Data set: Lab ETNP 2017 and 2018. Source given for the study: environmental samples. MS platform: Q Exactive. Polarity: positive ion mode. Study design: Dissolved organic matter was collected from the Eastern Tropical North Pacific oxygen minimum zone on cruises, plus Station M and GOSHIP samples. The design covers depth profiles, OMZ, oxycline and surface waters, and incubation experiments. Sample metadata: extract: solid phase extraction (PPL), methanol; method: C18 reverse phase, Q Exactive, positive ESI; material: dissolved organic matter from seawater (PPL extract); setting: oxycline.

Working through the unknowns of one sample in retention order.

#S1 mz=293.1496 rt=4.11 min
293.1494[100] (precursor)
276.1230[43] (C15H18NO4+)
275.1402[38]
266.1389[8] (C14H20NO4+)
252.1224[9] (C13H18NO4+)
248.1282[36] (C14H18NO3+)
247.1428[5]
232.1336[11] (C14H18NO2+)
230.1179[16] (C14H16NO2+)
229.1211[6]
220.1333[19] (C13H18NO2+)
215.1056[6]
206.1178[12] (C12H16NO2+)
202.1225[6] (C13H16NO+)
192.1383[11] (C12H18NO+)
187.1116[8] (C13H15O+)
178.1225[7] (C11H16NO+)
176.1068[6] (C11H14NO+)
161.1326[9] (C12H17+)
161.0962[6] (C11H13O+)
159.1169[8] (C12H15+)
150.1277[7] (C10H16N+)
145.1011[6] (C11H13+)
138.0913[6] (C8H12NO+)
137.0599[6] (C8H9O2+)
136.0756[10] (C8H10NO+)
133.1014[6] (C10H13+)
124.0757[26] (C7H10NO+)
ID: Likely formula C15H20N2O4 ([M+H]+, ion C15H21N2O4+). (p = 0.73).
Possible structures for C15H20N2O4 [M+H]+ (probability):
Bripiodionen, CC(C)C1OC(=C2C(=O)C(CC(N)=O)N=C2O)C=CC1C (0.17)
Epiderstatin, CC1CC(C)C(O)=NC1=CC(=O)CC1CC(=O)N=C(O)C1 (0.09)
none of these (0.74)

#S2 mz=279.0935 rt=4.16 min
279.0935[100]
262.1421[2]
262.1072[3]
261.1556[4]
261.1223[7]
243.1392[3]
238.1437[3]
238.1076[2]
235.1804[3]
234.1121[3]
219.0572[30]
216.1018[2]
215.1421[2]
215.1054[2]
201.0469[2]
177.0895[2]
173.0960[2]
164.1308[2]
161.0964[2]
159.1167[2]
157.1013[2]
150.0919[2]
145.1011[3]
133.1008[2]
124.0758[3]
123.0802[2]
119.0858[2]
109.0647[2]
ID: Ion formula probably C18H16OP+. A better scan would help confirm this.

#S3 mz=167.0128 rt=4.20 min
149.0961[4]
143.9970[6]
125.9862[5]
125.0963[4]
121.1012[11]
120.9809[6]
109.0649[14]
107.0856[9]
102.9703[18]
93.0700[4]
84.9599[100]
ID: Probably not a sample metabolite as such: calcium adduct ion, CaC5H7N2O2+. (p = 0.54)

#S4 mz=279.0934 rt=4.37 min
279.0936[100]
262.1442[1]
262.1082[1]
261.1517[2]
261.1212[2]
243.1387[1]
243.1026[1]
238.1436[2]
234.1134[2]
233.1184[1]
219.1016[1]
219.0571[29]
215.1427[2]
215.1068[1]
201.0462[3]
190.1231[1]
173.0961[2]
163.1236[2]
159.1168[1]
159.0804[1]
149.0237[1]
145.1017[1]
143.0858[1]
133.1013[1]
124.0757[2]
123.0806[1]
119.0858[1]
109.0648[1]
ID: Ion formula probably C18H16OP+. A better scan would help confirm this.

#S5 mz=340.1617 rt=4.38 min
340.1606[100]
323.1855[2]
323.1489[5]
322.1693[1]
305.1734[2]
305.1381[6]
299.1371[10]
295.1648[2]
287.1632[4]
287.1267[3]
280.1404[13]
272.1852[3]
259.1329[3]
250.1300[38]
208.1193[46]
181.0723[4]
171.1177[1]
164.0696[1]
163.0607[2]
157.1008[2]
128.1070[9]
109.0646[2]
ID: Mass differences fit C2H4O2 to 280.1404, C5H8O4 to 208.1193. Small ions: 128.1070 C7H14NO+. Formula: undetermined. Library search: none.

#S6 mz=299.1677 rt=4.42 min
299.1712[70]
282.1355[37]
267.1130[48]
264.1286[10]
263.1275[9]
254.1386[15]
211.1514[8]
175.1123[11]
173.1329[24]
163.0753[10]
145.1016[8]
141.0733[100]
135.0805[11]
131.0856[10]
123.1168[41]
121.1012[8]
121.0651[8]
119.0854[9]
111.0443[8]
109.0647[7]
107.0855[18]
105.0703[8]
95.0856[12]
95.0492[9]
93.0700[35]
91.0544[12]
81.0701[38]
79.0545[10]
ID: Small ions: 135.0805 C9H11O+, 123.1168 C9H15+, 121.1012 C9H13+, 121.0651 C8H9O+, 119.0854 C9H11+, 111.0443 C6H7O2+, 109.0647 C7H9O+, 107.0855 C8H11+, 105.0703 C8H9+, 95.0856 C7H11+, 95.0492 C6H7O+, 93.0700 C7H9+, 91.0544 C7H7+, 81.0701 C6H9+, 79.0545 C6H7+. Formula: undetermined. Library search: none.

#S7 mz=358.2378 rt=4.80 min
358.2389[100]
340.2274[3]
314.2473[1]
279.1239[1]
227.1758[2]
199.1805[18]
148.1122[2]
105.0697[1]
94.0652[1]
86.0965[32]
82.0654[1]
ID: Small ions: 148.1122 C10H14N+, 86.0965 C5H12N+. Often a marker: 86.0965 (leucine or isoleucine immonium); isomers are possible. Formula: undetermined. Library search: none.

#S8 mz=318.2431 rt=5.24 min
318.2430[100] (precursor)
300.1963[2]
300.1615[1]
256.1339[2]
248.1646[31] (C15H22NO2+)
247.1573[5] (C15H21NO2+•)
202.1594[1]
ID: Ion formula probably C20H32NO2+. (p = 0.77)

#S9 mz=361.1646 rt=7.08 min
361.1632[100] (precursor)
343.1898[26]
343.1524[38]
325.1805[22]
325.1436[20] (C20H21O4+)
315.1591[42] (C19H23O4+)
297.1855[19]
297.1493[37] (C19H21O3+)
283.1339[16] (C18H19O3+)
269.1539[25] (C18H21O2+)
255.1385[19] (C17H19O2+)
251.1435[23] (C18H19O+)
237.1275[17] (C17H17O+)
229.1227[19] (C15H17O2+)
227.1432[20] (C16H19O+)
223.1487[15] (C17H19+)
197.1325[17] (C15H17+)
195.1169[16] (C15H15+)
185.0959[16] (C13H13O+)
173.0964[19] (C12H13O+)
171.1170[27] (C13H15+)
161.0962[20] (C11H13O+)
159.1172[17] (C12H15+)
157.1013[24] (C12H13+)
145.1010[17] (C11H13+)
133.1012[18] (C10H13+)
121.1013[17] (C9H13+)
93.0702[20] (C7H9+)
ID: Likely formula C20H24O6 ([M+H]+, ion C20H25O6+). (p = 0.86)

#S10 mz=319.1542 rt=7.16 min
319.1550[41] (precursor)
301.1802[43]
301.1442[28] (C18H21O4+)
283.1696[26]
273.1490[22] (C17H21O3+)
255.1746[24]
255.1382[20] (C17H19O2+)
241.1587[33] (C17H21O+)
231.1747[38] (C16H23O+)
213.1638[35] (C16H21+)
171.1170[27] (C13H15+)
159.1168[18] (C12H15+)
157.1014[32] (C12H13+)
145.1014[29] (C11H13+)
143.0859[16] (C11H11+)
133.1012[27] (C10H13+)
131.0856[31] (C10H11+)
123.0805[15] (C8H11O+)
121.0648[21] (C8H9O+)
119.0854[23] (C9H11+)
109.0650[58] (C7H9O+)
107.0857[21] (C8H11+)
105.0698[18] (C8H9+)
97.0649[100] (C6H9O+)
95.0856[16] (C7H11+)
89.0233[18] (C3H5O3+)
83.0493[15] (C5H7O+)
81.0702[18] (C6H9+)
ID: Likely formula C18H22O5 ([M+H]+, ion C18H23O5+). (p = 0.86)

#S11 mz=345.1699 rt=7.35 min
345.1695[100] (precursor)
327.1957[19]
327.1602[50]
313.1185[17]
309.1497[13]
299.2014[17]
299.1645[43] (C19H23O3+)
285.1480[12] (C18H21O3+)
281.1542[27] (C19H21O2+)
271.1698[17] (C18H23O2+)
257.1548[12]
253.1589[17] (C18H21O+)
239.1436[18] (C17H19O+)
239.1077[13] (C16H15O2+)
221.1335[17] (C17H17+)
197.1328[21] (C15H17+)
197.0957[13] (C14H13O+)
195.1175[13] (C15H15+)
185.1326[14] (C14H17+)
185.0968[13] (C13H13O+)
173.0966[12] (C12H13O+)
171.1167[17] (C13H15+)
169.1015[14] (C13H13+)
161.0964[15] (C11H13O+)
159.1170[17] (C12H15+)
157.1020[13] (C12H13+)
133.1012[12] (C10H13+)
107.0857[14] (C8H11+)
ID: Ion formula C20H25O5+; adduct and structure open. (p = 1.00)

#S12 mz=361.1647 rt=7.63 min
361.1635[100] (precursor)
343.1875[36]
343.1556[36]
325.1805[20]
325.1443[18] (C20H21O4+)
315.1959[22]
315.1594[32] (C19H23O4+)
301.1801[32]
301.1440[16] (C18H21O4+)
297.1853[28]
297.1487[28] (C19H21O3+)
283.1327[18] (C18H19O3+)
269.1547[15] (C18H21O2+)
255.1385[15] (C17H19O2+)
223.1493[14]
209.1329[17] (C16H17+)
205.0980[21]
173.0965[22] (C12H13O+)
171.1169[16] (C13H15+)
169.1010[15] (C13H13+)
161.0965[14] (C11H13O+)
157.1015[15] (C12H13+)
135.0808[14] (C9H11O+)
119.0858[25] (C9H11+)
107.0857[17] (C8H11+)
105.0701[17] (C8H9+)
95.0856[15] (C7H11+)
93.0702[14] (C7H9+)
ID: Ion formula C20H25O6+; adduct and structure open. (p = 1.00)

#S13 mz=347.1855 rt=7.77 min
347.1858[46] (precursor)
329.1748[41] (C20H25O4+)
311.1629[20]
301.1802[24] (C19H25O3+)
287.1649[9] (C18H23O3+)
283.1694[34] (C19H23O2+)
273.1495[9] (C17H21O3+)
269.1541[17] (C18H21O2+)
265.1598[8] (C19H21O+)
255.1748[13] (C18H23O+)
227.1067[10] (C15H15O2+)
216.1024[11]
202.1232[24]
199.1490[9] (C15H19+)
197.1322[10] (C15H17+)
195.1172[8] (C15H15+)
188.1072[100]
185.1331[10] (C14H17+)
171.1169[11] (C13H15+)
159.1172[11] (C12H15+)
157.1013[9] (C12H13+)
145.1016[9] (C11H13+)
133.1016[9] (C10H13+)
121.1011[8] (C9H13+)
119.0858[10] (C9H11+)
107.0854[14] (C8H11+)
105.0700[9] (C8H9+)
95.0858[8] (C7H11+)
ID: Ion formula C20H27O5+; adduct and structure open. (p = 1.00).
Possible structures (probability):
Amarolide, CC1CC(O)C(=O)C2(C)C1CC1OC(=O)CC3C(C)C(=O)C(O)C2C13C as [M+H-H2O]+ (0.19)
CC12C(=O)CCC3(C)C4CCC5(C)C(O)COC5C4=CC(OC1=O)C23 as [M+H]+ (0.05)
none of these (0.76)

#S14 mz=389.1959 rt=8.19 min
389.1958[100] (precursor)
371.1837[39]
353.2122[15]
353.1743[14] (C22H25O4+)
343.1906[19] (C21H27O4+)
329.1746[15] (C20H25O4+)
325.2154[13]
325.1789[22]
307.1691[15] (C21H23O2+)
283.1697[14] (C19H23O2+)
223.1487[15] (C17H19+)
183.1175[12] (C14H15+)
173.0962[11] (C12H13O+)
169.1010[16] (C13H13+)
163.0761[13] (C10H11O2+)
161.0963[13] (C11H13O+)
159.1169[15] (C12H15+)
157.1015[14] (C12H13+)
149.0964[13] (C10H13O+)
147.0807[12] (C10H11O+)
145.1013[12] (C11H13+)
131.0856[13] (C10H11+)
121.1012[11] (C9H13+)
119.0854[15] (C9H11+)
109.0649[11] (C7H9O+)
107.0856[16] (C8H11+)
105.0704[12] (C8H9+)
81.0701[16] (C6H9+)
ID: Ion formula C22H29O6+; adduct and structure open. (p = 0.99)

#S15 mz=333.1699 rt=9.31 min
333.1707[100] (precursor)
315.1967[18]
315.1603[49]
297.1497[8]
287.2012[17]
287.1655[12]
273.1846[26]
269.1899[8]
269.1548[15]
260.1409[10] (C16H20O3+•)
259.1332[21] (C16H19O3+)
255.1752[8] (C18H23O+)
241.1595[13] (C17H21O+)
241.1224[19] (C16H17O2+)
231.1387[9] (C15H19O2+)
223.1490[8] (C17H19+)
214.1357[8] (C15H18O+•)
213.1637[11] (C16H21+)
213.1281[23] (C15H17O+)
199.1124[8] (C14H15O+)
187.1126[10] (C13H15O+)
185.1330[12] (C14H17+)
173.1327[11] (C13H17+)
171.1167[11] (C13H15+)
159.1165[12] (C12H15+)
145.1015[8] (C11H13+)
121.1011[11] (C9H13+)
107.0858[11] (C8H11+)
ID: Likely formula C19H24O5 ([M+H]+, ion C19H25O5+). (p = 0.83).
Possible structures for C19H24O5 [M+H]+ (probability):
CC(C)C1OC(=O)C=C2C1=CC1OC(=O)C3(C)CCC(O)C2(C)C13 (0.15)
Gibberellin A51, C=C1CC23CC1CCC2C12CC(O)CC(C)(C(=O)O1)C2C3C(=O)O (0.04)
none of these (0.81)

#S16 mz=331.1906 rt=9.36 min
331.1901[100] (precursor)
313.1790[52]
313.1450[11]
295.1692[17] (C20H23O2+)
289.1805[13] (C18H25O3+)
285.1853[34] (C19H25O2+)
271.1708[29]
267.1745[14] (C19H23O+)
243.1747[15] (C17H23O+)
225.1639[21] (C17H21+)
211.1484[11] (C16H19+)
197.1325[11] (C15H17+)
185.1333[15] (C14H17+)
183.1170[14] (C14H15+)
173.1326[12] (C13H17+)
171.1167[12] (C13H15+)
161.0957[11] (C11H13O+)
159.1174[11] (C12H15+)
157.1016[16] (C12H13+)
149.0961[26] (C10H13O+)
145.1012[13] (C11H13+)
143.0856[12] (C11H11+)
133.1016[15] (C10H13+)
121.1010[14] (C9H13+)
119.0858[15] (C9H11+)
107.0857[17] (C8H11+)
105.0699[12] (C8H9+)
98.9843[38]
ID: Ion formula C20H27O4+; adduct and structure open. (p = 1.00)

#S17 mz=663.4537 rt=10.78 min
607.3887[18]
577.9598[8]
551.3287[64] (C34H48O4P+)
495.2657[100] (C30H40O4P+)
484.4486[8]
468.2482[7]
439.2041[51] (C26H32O4P+)
407.9135[7]
383.1411[49] (C22H24O4P+)
360.8155[7]
327.0776[37] (C18H16O4P+)
289.8372[9]
227.2314[7]
ID: [M+H]+ of C42H63O4P, probably Tris(2,4-di-tert-butylphenyl)phosphate, CC(C)(C)c1ccc(OP(=O)(Oc2ccc(C(C)(C)C)cc2C(C)(C)C)Oc2ccc(C(C)(C)C)cc2C(C)(C)C)c(C(C)(C)C)c1. (p = 0.75).
Possible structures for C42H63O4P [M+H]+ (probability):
Tris(2,4-di-tert-butylphenyl)phosphate, CC(C)(C)c1ccc(OP(=O)(Oc2ccc(C(C)(C)C)cc2C(C)(C)C)Oc2ccc(C(C)(C)C)cc2C(C)(C)C)c(C(C)(C)C)c1 (0.75)
tris(3,5-ditert-butylphenyl) phosphate, CC(C)(C)c1cc(OP(=O)(Oc2cc(C(C)(C)C)cc(C(C)(C)C)c2)Oc2cc(C(C)(C)C)cc(C(C)(C)C)c2)cc(C(C)(C)C)c1 (0.04)
none of these (0.21)

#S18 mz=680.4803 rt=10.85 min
663.4540[26] (C42H64O4P+)
607.3917[60] (C38H56O4P+)
603.1194[4]
551.3288[61] (C34H48O4P+)
504.9153[4]
495.2664[100] (C30H40O4P+)
439.2031[51] (C26H32O4P+)
383.1412[40] (C22H24O4P+)
327.0779[26] (C18H16O4P+)
125.8764[3]
ID: [M+NH4]+ of C42H63O4P, probably Tris(2,4-di-tert-butylphenyl)phosphate, CC(C)(C)c1ccc(OP(=O)(Oc2ccc(C(C)(C)C)cc2C(C)(C)C)Oc2ccc(C(C)(C)C)cc2C(C)(C)C)c(C(C)(C)C)c1. Likely class: Organic phosphoric acids and derivatives. (p = 0.84).
Possible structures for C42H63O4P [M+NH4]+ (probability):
Tris(2,4-di-tert-butylphenyl)phosphate, CC(C)(C)c1ccc(OP(=O)(Oc2ccc(C(C)(C)C)cc2C(C)(C)C)Oc2ccc(C(C)(C)C)cc2C(C)(C)C)c(C(C)(C)C)c1 (0.84)
none of these (0.16)

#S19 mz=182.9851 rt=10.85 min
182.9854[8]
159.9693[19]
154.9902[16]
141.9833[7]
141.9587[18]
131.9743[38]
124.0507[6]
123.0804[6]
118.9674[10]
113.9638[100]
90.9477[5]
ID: Reads as inorganic or metal-containing ion. (p = 0.80)
